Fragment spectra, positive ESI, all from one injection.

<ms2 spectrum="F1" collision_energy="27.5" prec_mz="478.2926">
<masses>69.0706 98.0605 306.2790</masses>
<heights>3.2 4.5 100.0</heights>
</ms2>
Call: [M+H]+ of C23H44NO7P; probably GP-NAE 18:2, CCCCCC=CCC=CCCCCCCCC(=O)NCCOP(=O)(O)OCC(O)CO or a near isomer. (p = 0.73).
Annotated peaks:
- 98.0605 = C5H8NO+
- 306.2790 = C20H36NO+
Ranked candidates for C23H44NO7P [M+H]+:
- GP-NAE 18:2, CCCCCC=CCC=CCCCCCCCC(=O)NCCOP(=O)(O)OCC(O)CO, p=0.73
- something else, p=0.27

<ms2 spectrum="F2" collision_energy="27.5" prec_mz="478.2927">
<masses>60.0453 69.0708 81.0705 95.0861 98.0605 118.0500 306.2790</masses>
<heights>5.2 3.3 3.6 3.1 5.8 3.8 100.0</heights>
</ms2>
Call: [M+H]+ of C23H44NO7P; probably GP-NAE 18:2, CCCCCC=CCC=CCCCCCCCC(=O)NCCOP(=O)(O)OCC(O)CO or a near isomer. Likely class: Glycerophospholipids. (p = 0.73).
Annotated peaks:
- 60.0453 = C2H6NO+
- 98.0605 = C5H8NO+
- 306.2790 = C20H36NO+
Ranked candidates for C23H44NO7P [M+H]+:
- GP-NAE 18:2, CCCCCC=CCC=CCCCCCCCC(=O)NCCOP(=O)(O)OCC(O)CO, p=0.73
- something else, p=0.27

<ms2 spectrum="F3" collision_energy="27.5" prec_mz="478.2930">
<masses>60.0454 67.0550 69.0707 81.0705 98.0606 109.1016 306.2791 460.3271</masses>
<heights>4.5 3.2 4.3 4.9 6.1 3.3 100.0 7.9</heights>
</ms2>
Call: [M+H]+ of C23H44NO7P; probably GP-NAE 18:2, CCCCCC=CCC=CCCCCCCCC(=O)NCCOP(=O)(O)OCC(O)CO or a near isomer. Likely class: Glycerophospholipids. (p = 0.72).
Annotated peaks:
- 60.0454 = C2H6NO+
- 69.0707 = C5H9+
- 81.0705 = C6H9+
- 98.0606 = C5H8NO+
- 306.2791 = C20H36NO+
Ranked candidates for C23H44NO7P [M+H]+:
- GP-NAE 18:2, CCCCCC=CCC=CCCCCCCCC(=O)NCCOP(=O)(O)OCC(O)CO, p=0.72
- something else, p=0.28

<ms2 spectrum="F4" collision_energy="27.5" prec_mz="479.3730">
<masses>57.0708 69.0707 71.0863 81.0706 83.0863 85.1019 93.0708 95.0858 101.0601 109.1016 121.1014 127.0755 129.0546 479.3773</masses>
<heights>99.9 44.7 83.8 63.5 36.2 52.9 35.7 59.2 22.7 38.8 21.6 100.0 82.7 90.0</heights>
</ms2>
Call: Small ions: 129.0546 C6H9O3+, 127.0755 C7H11O2+, 121.1014 C9H13+, 109.1016 C8H13+, 101.0601 C5H9O2+, 95.0858 C7H11+, 85.1019 C6H13+, 83.0863 C6H11+, 81.0706 C6H9+. No confident formula. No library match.

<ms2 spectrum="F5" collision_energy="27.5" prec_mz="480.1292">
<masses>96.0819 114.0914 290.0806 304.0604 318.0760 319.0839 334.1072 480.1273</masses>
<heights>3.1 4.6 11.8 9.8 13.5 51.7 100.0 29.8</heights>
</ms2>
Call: Neutral losses: C6H10O5 to 318.0760. Tentative formulas, best first: C25H22NO9+ (score 0.71, explains 92%). Assuming C25H22NO9+: peaks explained: 334.1072 C20H16NO4+, 318.0760 C19H12NO4+, 304.0604 C18H10NO4+, 290.0806 C18H12NO3+. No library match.

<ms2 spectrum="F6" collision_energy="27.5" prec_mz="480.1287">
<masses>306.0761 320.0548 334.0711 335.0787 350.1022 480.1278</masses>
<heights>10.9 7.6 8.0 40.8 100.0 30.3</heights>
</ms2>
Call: Ion formula probably C25H22NO9+. (p = 0.50).
Annotated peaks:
- 306.0761 = C18H12NO4+
- 320.0548 = C18H10NO5+
- 334.0711 = C19H12NO5+
- 335.0787 = C19H13NO5+•
- 350.1022 = C20H16NO5+
- 480.1278 = C25H22NO9+ (precursor)

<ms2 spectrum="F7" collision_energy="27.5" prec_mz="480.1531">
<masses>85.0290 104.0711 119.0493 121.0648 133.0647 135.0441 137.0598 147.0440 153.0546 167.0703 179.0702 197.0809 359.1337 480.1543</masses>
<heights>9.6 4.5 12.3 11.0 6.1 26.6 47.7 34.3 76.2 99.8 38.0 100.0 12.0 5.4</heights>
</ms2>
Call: Small ions: 153.0546 C8H9O3+, 121.0648 C8H9O+, 85.0290 C4H5O2+. Tentative formulas, best first: C19H30NO11S+ (score 0.43, explains 100%). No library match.

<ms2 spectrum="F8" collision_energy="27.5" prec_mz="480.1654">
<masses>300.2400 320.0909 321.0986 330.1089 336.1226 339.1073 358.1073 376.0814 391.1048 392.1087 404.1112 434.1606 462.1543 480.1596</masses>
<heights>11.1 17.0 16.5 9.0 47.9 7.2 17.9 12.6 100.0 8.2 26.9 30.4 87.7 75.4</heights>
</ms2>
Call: Neutral losses: H2O to 462.1543, CH2O2 to 434.1606. Tentative formulas, best first: C18H30N3O10S+ (score 0.21, explains 92%). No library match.

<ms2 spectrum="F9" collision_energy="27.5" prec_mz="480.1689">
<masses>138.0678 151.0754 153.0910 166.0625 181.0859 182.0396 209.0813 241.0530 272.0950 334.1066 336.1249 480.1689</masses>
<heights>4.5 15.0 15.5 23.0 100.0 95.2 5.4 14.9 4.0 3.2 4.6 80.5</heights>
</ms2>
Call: Tentative formulas, best first: C23H30NO8S+ (score 0.78, explains 100%). Assuming C23H30NO8S+: assigned ions: 272.0950 C12H18NO4S+, 241.0530 C11H13O4S+, 209.0813 C11H13O4+, 181.0859 C10H13O3+, 153.0910 C9H13O2+, 151.0754 C9H11O2+. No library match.

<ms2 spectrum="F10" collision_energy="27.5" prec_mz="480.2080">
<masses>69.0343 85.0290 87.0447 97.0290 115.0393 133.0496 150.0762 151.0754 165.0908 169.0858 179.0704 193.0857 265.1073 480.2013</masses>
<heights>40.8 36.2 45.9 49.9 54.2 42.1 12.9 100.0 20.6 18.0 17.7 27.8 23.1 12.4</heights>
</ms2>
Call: [M+NH4]+ of C20H30O12; a weak lead is COc1cc(CCOC2OC(COC3OCC(O)(CO)C3O)C(O)C(O)C2O)ccc1O or something close to it. (p = 0.51).
Annotated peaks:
- 69.0343 = C4H5O+
- 85.0290 = C4H5O2+
- 87.0447 = C4H7O2+
- 97.0290 = C5H5O2+
- 115.0393 = C5H7O3+
- 133.0496 = C5H9O4+
- 150.0762 = C5H12NO4+
- 151.0754 = C9H11O2+
- 165.0908 = C10H13O2+
- 169.0858 = C9H13O3+
- 179.0704 = C10H11O3+
- 193.0857 = C11H13O3+
Ranked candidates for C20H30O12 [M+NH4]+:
- COc1cc(CCOC2OC(COC3OCC(O)(CO)C3O)C(O)C(O)C2O)ccc1O, p=0.14
- COc1cc(CCO)ccc1OC1OC(COC2OCC(O)(CO)C2O)C(O)C(O)C1O, p=0.05
- something else, p=0.81

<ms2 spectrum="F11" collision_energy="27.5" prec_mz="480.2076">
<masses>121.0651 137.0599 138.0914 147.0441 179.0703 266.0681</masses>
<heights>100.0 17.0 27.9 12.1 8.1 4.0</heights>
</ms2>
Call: Ion formula probably C20H34NO12+. (p = 0.77).
Annotated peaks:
- 121.0651 = C8H9O+
- 137.0599 = C8H9O2+
- 138.0914 = C8H12NO+
- 147.0441 = C9H7O2+
- 179.0703 = C10H11O3+

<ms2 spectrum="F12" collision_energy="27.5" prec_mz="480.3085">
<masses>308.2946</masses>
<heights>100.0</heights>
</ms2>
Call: [M+H]+ of C23H46NO7P; a weak lead is GP-NAE 18:1, CCCCCCCCC=CCCCCCCCC(=O)NCCOP(=O)(O)OCC(O)CO or something close to it. Likely class: Glycerophospholipids. (p = 0.59).
Annotated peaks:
- 308.2946 = C20H38NO+
Ranked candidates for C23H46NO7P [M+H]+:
- GP-NAE 18:1, CCCCCCCCC=CCCCCCCCC(=O)NCCOP(=O)(O)OCC(O)CO, p=0.59
- CCCCCCCCC=CCCCCCCCC(=O)C(CN)OP(=O)(O)OCC(O)CO, p=0.04
- something else, p=0.37

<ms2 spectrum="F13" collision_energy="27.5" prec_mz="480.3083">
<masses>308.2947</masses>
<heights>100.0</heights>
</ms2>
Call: [M+H]+ of C23H46NO7P; a weak lead is GP-NAE 18:1, CCCCCCCCC=CCCCCCCCC(=O)NCCOP(=O)(O)OCC(O)CO or something close to it. Likely class: Glycerophospholipids. (p = 0.60).
Annotated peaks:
- 308.2947 = C20H38NO+
Ranked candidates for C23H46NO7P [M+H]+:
- GP-NAE 18:1, CCCCCCCCC=CCCCCCCCC(=O)NCCOP(=O)(O)OCC(O)CO, p=0.60
- CCCCCCCCC=CCCCCCCCC(=O)C(CN)OP(=O)(O)OCC(O)CO, p=0.04
- something else, p=0.36

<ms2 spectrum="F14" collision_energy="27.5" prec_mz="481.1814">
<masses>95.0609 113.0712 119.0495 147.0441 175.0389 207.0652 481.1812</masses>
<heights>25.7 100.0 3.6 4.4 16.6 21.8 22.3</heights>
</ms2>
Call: Tentative formulas, best first: C22H29N2O10+ (score 0.67, explains 100%). The first would be C22H28N2O10 as [M+H]+. Assuming C22H29N2O10+: fragments: 207.0652 C11H11O4+, 175.0389 C10H7O3+, 147.0441 C9H7O2+, 113.0712 C5H9N2O+, 95.0609 C5H7N2+. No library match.

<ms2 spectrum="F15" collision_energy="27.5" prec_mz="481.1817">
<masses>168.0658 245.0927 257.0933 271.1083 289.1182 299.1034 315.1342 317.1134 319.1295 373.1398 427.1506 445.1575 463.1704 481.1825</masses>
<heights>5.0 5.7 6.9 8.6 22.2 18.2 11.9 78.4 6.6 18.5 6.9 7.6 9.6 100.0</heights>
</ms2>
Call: Neutral losses: H2O to 463.1704. Tentative formulas, best first: C22H29N2O10+ (score 0.82, explains 86%). The first would be C22H28N2O10 as [M+H]+. Assuming C22H29N2O10+: main product ions: 463.1704 C22H27N2O9+, 427.1506 C22H23N2O7+, 373.1398 C19H21N2O6+, 319.1295 C16H19N2O5+, 317.1134 C16H17N2O5+, 315.1342 C17H19N2O4+, 299.1034 C16H15N2O4+, 289.1182 C15H17N2O4+, 271.1083 C15H15N2O3+, 257.0933 C14H13N2O3+, 245.0927 C13H13N2O3+, 168.0658 C8H10NO3+. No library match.

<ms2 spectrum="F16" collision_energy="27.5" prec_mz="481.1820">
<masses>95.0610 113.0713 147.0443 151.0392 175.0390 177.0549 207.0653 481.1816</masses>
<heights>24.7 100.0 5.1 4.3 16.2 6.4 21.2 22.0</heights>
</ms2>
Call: Tentative formulas, best first: C22H29N2O10+ (score 0.66, explains 94%); C23H33N2O5S2+ (score 0.12, explains 93%). Assuming C22H29N2O10+: peaks explained: 207.0653 C11H11O4+, 177.0549 C10H9O3+, 175.0390 C10H7O3+, 151.0392 C8H7O3+, 147.0443 C9H7O2+, 113.0713 C5H9N2O+, 95.0610 C5H7N2+. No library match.

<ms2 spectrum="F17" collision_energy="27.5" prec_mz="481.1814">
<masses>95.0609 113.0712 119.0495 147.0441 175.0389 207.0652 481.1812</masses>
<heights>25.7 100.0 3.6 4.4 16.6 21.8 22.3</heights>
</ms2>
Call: Tentative formulas, best first: C22H29N2O10+ (score 0.67, explains 100%). The first would be C22H28N2O10 as [M+H]+. Assuming C22H29N2O10+: fragments: 207.0652 C11H11O4+, 175.0389 C10H7O3+, 147.0441 C9H7O2+, 113.0712 C5H9N2O+, 95.0609 C5H7N2+. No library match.

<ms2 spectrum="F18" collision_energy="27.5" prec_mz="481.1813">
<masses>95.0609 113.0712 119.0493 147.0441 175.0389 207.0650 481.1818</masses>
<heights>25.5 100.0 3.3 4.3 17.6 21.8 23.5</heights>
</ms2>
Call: Tentative formulas, best first: C22H29N2O10+ (score 0.67, explains 96%). Assuming C22H29N2O10+: assigned ions: 207.0650 C11H11O4+, 175.0389 C10H7O3+, 147.0441 C9H7O2+, 113.0712 C5H9N2O+, 95.0609 C5H7N2+. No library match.

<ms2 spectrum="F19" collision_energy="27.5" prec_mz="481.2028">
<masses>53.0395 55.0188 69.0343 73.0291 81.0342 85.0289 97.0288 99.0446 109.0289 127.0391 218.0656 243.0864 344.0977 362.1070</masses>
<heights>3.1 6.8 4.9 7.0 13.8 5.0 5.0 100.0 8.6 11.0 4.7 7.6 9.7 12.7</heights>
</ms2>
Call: Tentative formulas, best first: C19H33N2O12+ (score 0.76, explains 78%). The first would be C19H32N2O12 as [M+H]+. Assuming C19H33N2O12+: fragment formulas: 362.1070 C14H20NO10+, 243.0864 C11H15O6+, 218.0656 C8H12NO6+, 127.0391 C6H7O3+, 109.0289 C6H5O2+, 99.0446 C5H7O2+, 97.0288 C5H5O2+, 85.0289 C4H5O2+, 81.0342 C5H5O+, 73.0291 C3H5O2+, 69.0343 C4H5O+, 55.0188 C3H3O+. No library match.

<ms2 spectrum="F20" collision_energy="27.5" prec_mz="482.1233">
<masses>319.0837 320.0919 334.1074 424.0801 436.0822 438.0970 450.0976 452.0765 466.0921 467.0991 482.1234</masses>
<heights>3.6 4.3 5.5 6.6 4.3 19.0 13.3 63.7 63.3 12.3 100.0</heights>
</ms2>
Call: Ion formula probably C28H20NO7+. (p = 0.80).
Annotated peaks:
- 320.0919 = C19H14NO4+
- 334.1074 = C20H16NO4+
- 424.0801 = C25H14NO6+ (loss of C3H6O)
- 436.0822 = C26H14NO6+ (loss of C2H6O)
- 438.0970 = C26H16NO6+ (loss of C2H4O)
- 450.0976 = C27H16NO6+ (loss of CH4O)
- 452.0765 = C26H14NO7+ (loss of C2H6)
- 466.0921 = C27H16NO7+ (loss of CH4)
- 467.0991 = C27H17NO7+•
- 482.1234 = C28H20NO7+ (precursor)

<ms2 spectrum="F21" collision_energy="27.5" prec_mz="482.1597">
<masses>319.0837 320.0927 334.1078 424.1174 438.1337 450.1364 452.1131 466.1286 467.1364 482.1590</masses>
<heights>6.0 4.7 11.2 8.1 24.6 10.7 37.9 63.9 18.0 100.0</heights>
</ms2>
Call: Tentative formulas, best first: C29H24NO6+ (score 0.81, explains 90%). Assuming C29H24NO6+: assigned ions: 466.1286 C28H20NO6+, 452.1131 C27H18NO6+, 438.1337 C27H20NO5+, 424.1174 C26H18NO5+, 334.1078 C20H16NO4+, 320.0927 C19H14NO4+. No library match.

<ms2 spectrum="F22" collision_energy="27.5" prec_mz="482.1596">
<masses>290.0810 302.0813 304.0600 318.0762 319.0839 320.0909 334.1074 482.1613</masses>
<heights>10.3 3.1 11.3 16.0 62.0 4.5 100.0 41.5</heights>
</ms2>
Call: Tentative formulas, best first: C29H24NO6+ (score 0.82, explains 97%). Assuming C29H24NO6+: peaks explained: 334.1074 C20H16NO4+, 320.0909 C19H14NO4+, 318.0762 C19H12NO4+, 304.0600 C18H10NO4+, 290.0810 C18H12NO3+. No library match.

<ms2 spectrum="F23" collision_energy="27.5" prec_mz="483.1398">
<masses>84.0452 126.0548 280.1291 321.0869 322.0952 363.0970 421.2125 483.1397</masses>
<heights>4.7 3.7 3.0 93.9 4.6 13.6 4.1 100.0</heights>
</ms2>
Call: Neutral losses: C6H10O5 to 321.0869. Tentative formulas, best first: C24H23N2O9+ (score 0.51, explains 83%). Assuming C24H23N2O9+: peaks explained: 363.0970 C20H15N2O5+, 321.0869 C18H13N2O4+, 84.0452 C4H6NO+. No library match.

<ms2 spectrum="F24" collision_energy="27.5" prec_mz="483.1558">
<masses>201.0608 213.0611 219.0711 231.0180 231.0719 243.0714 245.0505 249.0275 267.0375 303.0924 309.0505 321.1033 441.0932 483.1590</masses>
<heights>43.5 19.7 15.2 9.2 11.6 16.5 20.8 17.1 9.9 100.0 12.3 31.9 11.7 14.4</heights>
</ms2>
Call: Likely calcium adduct ion: CaC16H33N3O9S+. (p = 0.60).

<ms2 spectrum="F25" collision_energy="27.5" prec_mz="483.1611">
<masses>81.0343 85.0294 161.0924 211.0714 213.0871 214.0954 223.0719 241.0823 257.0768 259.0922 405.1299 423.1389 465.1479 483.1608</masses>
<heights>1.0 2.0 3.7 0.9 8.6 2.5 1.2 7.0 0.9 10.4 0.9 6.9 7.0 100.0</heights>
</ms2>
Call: Neutral losses: C2H4O2 to 423.1389. Small ions: 161.0924 C6H13N2O3+. No confident formula. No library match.

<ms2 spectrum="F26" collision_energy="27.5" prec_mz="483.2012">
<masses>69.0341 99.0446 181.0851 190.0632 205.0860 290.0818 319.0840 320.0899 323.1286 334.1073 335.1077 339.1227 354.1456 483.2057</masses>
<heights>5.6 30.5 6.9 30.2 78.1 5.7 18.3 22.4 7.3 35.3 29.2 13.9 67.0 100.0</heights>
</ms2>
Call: Small ions: 99.0446 C5H7O2+, 69.0341 C4H5O+. No confident formula. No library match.

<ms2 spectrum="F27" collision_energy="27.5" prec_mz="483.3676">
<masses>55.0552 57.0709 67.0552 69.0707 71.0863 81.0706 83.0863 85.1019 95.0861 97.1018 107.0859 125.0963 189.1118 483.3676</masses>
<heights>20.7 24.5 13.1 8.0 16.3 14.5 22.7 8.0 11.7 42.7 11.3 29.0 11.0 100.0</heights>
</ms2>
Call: Small ions: 125.0963 C8H13O+, 107.0859 C8H11+, 97.1018 C7H13+, 95.0861 C7H11+, 85.1019 C6H13+. No confident formula. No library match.

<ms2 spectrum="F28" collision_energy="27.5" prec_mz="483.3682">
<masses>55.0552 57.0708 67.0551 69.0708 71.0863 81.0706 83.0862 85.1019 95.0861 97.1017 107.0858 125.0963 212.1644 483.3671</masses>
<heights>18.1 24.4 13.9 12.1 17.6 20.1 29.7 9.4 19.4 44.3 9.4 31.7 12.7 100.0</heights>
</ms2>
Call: Tentative formulas, best first: C28H51O6+ (score 0.71, explains 61%). The first would be C28H50O6 as [M+H]+. Assuming C28H51O6+: main product ions: 125.0963 C8H13O+, 107.0858 C8H11+, 97.1017 C7H13+, 95.0861 C7H11+, 85.1019 C6H13+, 83.0862 C6H11+, 81.0706 C6H9+, 71.0863 C5H11+, 69.0708 C5H9+, 67.0551 C5H7+, 57.0708 C4H9+, 55.0552 C4H7+. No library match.

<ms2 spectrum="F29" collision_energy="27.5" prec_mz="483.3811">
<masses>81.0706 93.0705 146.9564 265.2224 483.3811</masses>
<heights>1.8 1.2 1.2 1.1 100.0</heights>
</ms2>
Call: Ion formula probably C30H52NaO3+. (p = 0.75).
Annotated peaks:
- 81.0706 = C6H9+
- 93.0705 = C7H9+
- 483.3811 = C30H52NaO3+ (precursor)

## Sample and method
Organism listed for the study: Coptis chinensis
Mass spectrometer: Q Exactive
Study: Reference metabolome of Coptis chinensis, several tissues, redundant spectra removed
